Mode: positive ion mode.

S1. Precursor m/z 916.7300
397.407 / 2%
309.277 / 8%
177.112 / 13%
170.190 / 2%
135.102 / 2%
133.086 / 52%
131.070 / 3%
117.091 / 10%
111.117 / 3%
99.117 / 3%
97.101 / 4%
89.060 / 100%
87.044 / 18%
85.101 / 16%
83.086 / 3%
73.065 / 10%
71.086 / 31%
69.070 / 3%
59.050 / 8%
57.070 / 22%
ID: Fragments with one fitting formula: 117.091 C6H13O2+, 89.060 C4H9O2+, 87.044 C4H7O2+, 85.101 C6H13+, 73.065 C4H9O+, 71.086 C5H11+, 59.050 C3H7O+, 57.070 C4H9+. RT 6.6 min.

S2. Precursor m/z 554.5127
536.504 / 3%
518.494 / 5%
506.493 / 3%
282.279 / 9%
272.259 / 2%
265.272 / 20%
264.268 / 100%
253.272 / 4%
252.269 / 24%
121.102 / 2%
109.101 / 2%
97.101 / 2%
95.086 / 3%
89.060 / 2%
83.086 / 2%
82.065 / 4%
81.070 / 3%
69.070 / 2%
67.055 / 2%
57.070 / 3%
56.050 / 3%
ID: Probably Cer 34:1;O3, C34H67NO4, as [M+H]+. (p = 0.86). RT 6.7 min.
Peak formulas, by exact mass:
m/z 252.269 C17H34N+
m/z 264.268 C18H34N+
m/z 282.279 C18H36NO+
m/z 518.494 C34H64NO2+

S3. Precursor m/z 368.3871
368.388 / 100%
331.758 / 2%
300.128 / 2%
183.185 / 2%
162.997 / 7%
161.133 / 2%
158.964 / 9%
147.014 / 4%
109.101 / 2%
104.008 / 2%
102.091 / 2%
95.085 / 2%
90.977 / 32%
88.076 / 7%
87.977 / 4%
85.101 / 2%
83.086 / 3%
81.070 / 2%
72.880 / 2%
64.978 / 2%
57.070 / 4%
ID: Fragments with one fitting formula: 161.133 C12H17+, 109.101 C8H13+, 102.091 C5H12NO+, 95.085 C7H11+, 88.076 C4H10NO+, 83.086 C6H11+, 81.070 C6H9+, 57.070 C4H9+. RT 6.7 min.

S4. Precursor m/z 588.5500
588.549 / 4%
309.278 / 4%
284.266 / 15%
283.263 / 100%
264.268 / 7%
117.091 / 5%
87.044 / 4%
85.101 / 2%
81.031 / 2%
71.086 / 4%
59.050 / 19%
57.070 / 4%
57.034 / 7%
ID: Fragments with one fitting formula: 59.050 C3H7O+, 57.034 C3H5O+. RT 6.7 min.

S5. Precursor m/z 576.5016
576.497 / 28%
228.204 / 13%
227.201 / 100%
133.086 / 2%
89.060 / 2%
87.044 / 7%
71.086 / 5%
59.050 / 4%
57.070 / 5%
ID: Fragments with one fitting formula: 87.044 C4H7O2+, 71.086 C5H11+. Tentative formulas, best first: C36H66NO4+ 0.40. RT 6.7 min.

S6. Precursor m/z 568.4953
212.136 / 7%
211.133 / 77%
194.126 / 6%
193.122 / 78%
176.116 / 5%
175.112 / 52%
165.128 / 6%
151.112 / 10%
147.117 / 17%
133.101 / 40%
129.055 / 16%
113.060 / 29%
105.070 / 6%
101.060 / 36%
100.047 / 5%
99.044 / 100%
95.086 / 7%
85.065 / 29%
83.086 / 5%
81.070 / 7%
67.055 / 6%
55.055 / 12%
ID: Tentative formulas, best first: C34H66NO5+ 0.58. If right, neutral C34H62O5, [M+NH4]+. Assuming C34H66NO5+: main product ions: 211.133 C12H19O3+, 193.122 C12H17O2+, 175.112 C12H15O+, 165.128 C11H17O+, 151.112 C10H15O+, 147.117 C11H15+, 133.101 C10H13+, 129.055 C6H9O3+, 113.060 C6H9O2+, 105.070 C8H9+, 101.060 C5H9O2+, 99.044 C5H7O2+, 95.086 C7H11+, 85.065 C5H9O+, 83.086 C6H11+, 81.070 C6H9+, 67.055 C5H7+, 55.055 C4H7+. RT 6.6 min.

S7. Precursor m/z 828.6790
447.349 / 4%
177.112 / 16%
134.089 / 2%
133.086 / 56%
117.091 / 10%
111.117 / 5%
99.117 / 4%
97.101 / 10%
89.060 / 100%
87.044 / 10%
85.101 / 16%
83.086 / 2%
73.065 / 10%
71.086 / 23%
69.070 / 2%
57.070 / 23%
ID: Best ion formula, uncertain: C44H94NO12+. (p = 0.69). RT 6.6 min.
Structure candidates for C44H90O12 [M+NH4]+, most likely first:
CCCCCCCCCCCCCCCCCCCCCCOCCOCCOCCOCCOCCOCCOCCOCCOCCOCCOCCO (in silico): 0.17
something else: 0.83
Peak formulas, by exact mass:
m/z 57.070 C4H9+
m/z 71.086 C5H11+
m/z 73.065 C4H9O+
m/z 85.101 C6H13+
m/z 87.044 C4H7O2+
m/z 97.101 C7H13+
m/z 111.117 C8H15+
m/z 117.091 C6H13O2+
m/z 447.349 C28H47O4+

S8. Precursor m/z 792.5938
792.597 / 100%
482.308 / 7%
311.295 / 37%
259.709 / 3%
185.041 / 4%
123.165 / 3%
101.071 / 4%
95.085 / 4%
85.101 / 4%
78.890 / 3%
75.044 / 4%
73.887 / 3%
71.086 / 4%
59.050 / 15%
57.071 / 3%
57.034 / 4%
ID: Best ion formula, uncertain: C44H83NNaO9+. A better scan would help confirm this. (p = 0.51). RT 6.7 min.
Peak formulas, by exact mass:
m/z 57.034 C3H5O+
m/z 57.071 C4H9+
m/z 59.050 C3H7O+
m/z 71.086 C5H11+
m/z 75.044 C3H7O2+
m/z 85.101 C6H13+
m/z 95.085 C7H11+
m/z 185.041 C6H10NaO5+
m/z 311.295 C20H39O2+
m/z 482.308 C24H45NNaO7+
m/z 792.597 C44H83NNaO9+ (precursor)

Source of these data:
Species: Homo sapiens
Acquired on: Q Exactive
Material: feces
Method: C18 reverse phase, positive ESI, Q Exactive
Extract: ethanol-water (9:1)
Time: day 6
Tags: SEED, untargeted metabolomics, fecal
